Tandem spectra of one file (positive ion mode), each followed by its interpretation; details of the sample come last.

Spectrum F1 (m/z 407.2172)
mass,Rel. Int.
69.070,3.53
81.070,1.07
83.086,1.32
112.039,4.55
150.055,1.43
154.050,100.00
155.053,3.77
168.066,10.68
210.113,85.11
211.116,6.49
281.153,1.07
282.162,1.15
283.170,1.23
Low-mass fragments fit 168.066 C8H10NO3+, 154.050 C7H8NO3+. Formula candidates: C21H31N2O6+, score 0.46. Retention 8.3 min.

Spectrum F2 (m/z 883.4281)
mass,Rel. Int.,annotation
71.086,22.55,C5H11+
81.034,5.21,C5H5O+
97.028,4.76,C5H5O2+
99.080,29.83,C6H11O+
100.084,1.41,
109.028,8.11,C6H5O2+
127.039,9.84,C6H7O3+
141.091,6.30,C8H13O2+
149.021,2.01,C6H6NaO3+
181.083,3.55,C8H14NaO3+
265.105,1.44,C12H18NaO5+
285.133,1.97,C14H21O6+
307.115,2.07,C14H20NaO6+
325.126,3.17,C14H22NaO7+
423.199,2.77,C20H32NaO8+
441.209,2.60,C20H34NaO9+
465.210,1.14,
483.220,2.24,C22H36NaO10+
567.239,1.30,
609.250,3.13,C28H42NaO13+
665.313,2.32,C32H50NaO13+
725.334,13.95,C34H54NaO15+
726.338,2.82,
743.344,1.52,C34H56NaO16+
767.345,3.13,C36H56NaO16+
823.408,6.46,C40H64NaO16+
824.410,1.81,
883.428,100.00,C42H68NaO18+ precursor
Best ion formula, uncertain: C42H68NaO18+. This scan alone may not settle the call. (p = 0.66). Retention 8.3 min.

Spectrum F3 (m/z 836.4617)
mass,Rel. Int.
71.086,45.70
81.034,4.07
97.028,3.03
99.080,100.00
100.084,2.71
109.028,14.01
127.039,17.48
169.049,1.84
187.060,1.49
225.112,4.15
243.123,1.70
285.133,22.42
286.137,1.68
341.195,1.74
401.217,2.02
Low-mass fragments fit 127.039 C6H7O3+, 109.028 C6H5O2+, 99.080 C6H11O+, 71.086 C5H11+. Retention 8.3 min.

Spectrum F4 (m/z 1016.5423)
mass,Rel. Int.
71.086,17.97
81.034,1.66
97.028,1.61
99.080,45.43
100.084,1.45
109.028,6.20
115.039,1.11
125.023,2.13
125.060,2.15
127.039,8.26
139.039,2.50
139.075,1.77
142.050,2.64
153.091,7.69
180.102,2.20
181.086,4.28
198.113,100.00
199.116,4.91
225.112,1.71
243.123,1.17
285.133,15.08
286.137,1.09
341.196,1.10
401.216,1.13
Low-mass fragments fit 127.039 C6H7O3+, 109.028 C6H5O2+, 99.080 C6H11O+, 71.086 C5H11+. Retention 8.3 min.

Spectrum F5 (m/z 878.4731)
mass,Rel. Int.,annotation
71.086,44.65,C5H11+
72.089,1.13,
81.034,7.10,C5H5O+
97.028,3.99,
99.044,1.02,
99.080,100.00,C6H11O+
100.084,3.04,
109.028,23.82,C6H5O2+
127.039,23.19,C6H7O3+
141.091,26.15,C8H13O2+
159.102,4.03,C8H15O3+
169.050,3.43,
187.060,3.02,
225.112,4.39,C12H17O4+
243.123,2.58,
285.133,32.08,C14H21O6+
286.137,2.28,
303.144,2.59,
327.144,2.73,
341.195,1.46,
383.207,1.51,
401.217,1.74,
Best ion formula, uncertain: C42H72NO18+. (p = 0.57). Retention 8.3 min.

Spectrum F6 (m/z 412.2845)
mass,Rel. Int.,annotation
62.060,3.56,
69.070,4.17,C5H9+
95.086,4.72,C7H11+
97.065,4.06,C6H9O+
109.101,5.03,C8H13+
119.086,4.97,C9H11+
140.034,3.29,
143.086,8.84,C11H11+
161.133,3.42,
170.118,17.13,C9H16NO2+
182.118,70.46,C10H16NO2+
183.121,4.47,
196.097,9.97,C10H14NO3+
196.133,7.53,C11H18NO2+
199.148,3.50,
201.164,4.91,C15H21+
213.164,14.99,C16H21+
214.107,100.00,
215.111,6.89,
217.195,8.58,C16H25+
224.164,6.74,C13H22NO2+
225.164,10.23,C17H21+
231.174,9.56,C16H23O+
243.174,4.20,C17H23O+
384.290,8.83,C25H38NO2+
394.274,26.27,C26H36NO2+
395.277,4.48,
412.285,59.81,C26H38NO3+ precursor
The ion is C26H38NO3+. Class: Prenol lipids. (p = 0.99). Retention 8.3 min.

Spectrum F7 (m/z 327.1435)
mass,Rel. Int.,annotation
62.060,7.17,
69.034,3.26,
69.070,1.33,
71.086,59.18,C5H11+
72.089,1.58,
81.034,28.59,C5H5O+
81.070,1.64,
85.028,1.48,
95.086,1.91,
97.028,3.74,
99.044,3.60,
99.080,100.00,C6H11O+
100.084,3.35,
109.028,27.49,C6H5O2+
127.039,22.38,C6H7O3+
139.039,1.31,
141.091,68.31,C8H13O2+
142.094,2.82,
151.076,1.06,
159.101,2.42,
169.049,2.02,
169.086,1.02,
187.060,10.36,C8H11O5+
197.081,1.73,
229.071,4.33,C10H13O6+
285.133,3.93,
327.144,23.05,C16H23O7+ precursor
The ion is C16H23O7+. This scan alone may not settle the call. (p = 0.92). Retention 8.3 min.

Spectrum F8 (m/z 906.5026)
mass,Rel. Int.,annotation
70.049,2.43,
70.065,2.43,
71.086,42.75,C5H11+
81.034,9.94,C5H5O+
85.028,10.75,C4H5O2+
86.097,3.33,
87.055,6.54,
88.076,42.02,
97.028,6.59,C5H5O2+
99.080,100.00,C6H11O+
100.084,7.04,
109.028,69.87,C6H5O2+
110.032,3.33,
127.039,40.99,C6H7O3+
139.039,3.18,
141.091,30.74,C8H13O2+
142.095,2.96,
159.102,4.46,C8H15O3+
169.050,17.09,C8H9O4+
187.061,3.19,
211.060,2.67,
225.112,4.16,C12H17O4+
243.123,3.26,
285.133,31.40,C14H21O6+
286.138,5.78,
303.145,3.42,
327.145,4.77,C16H23O7+
906.507,14.11,C44H76NO18+ precursor
Best ion formula, uncertain: C44H76NO18+. (p = 0.56). Retention 8.3 min.

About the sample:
Source: Alternaria
Mass spectrometer: Q Exactive
Preparation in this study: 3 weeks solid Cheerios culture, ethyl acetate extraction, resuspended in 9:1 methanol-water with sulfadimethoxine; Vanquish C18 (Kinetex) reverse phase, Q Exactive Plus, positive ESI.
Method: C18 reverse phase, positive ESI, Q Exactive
Extract: ethyl acetate
Material: fungal culture extract
Time: 3 weeks
Study: Chemical and Genetic Fungal Diversity
Accession: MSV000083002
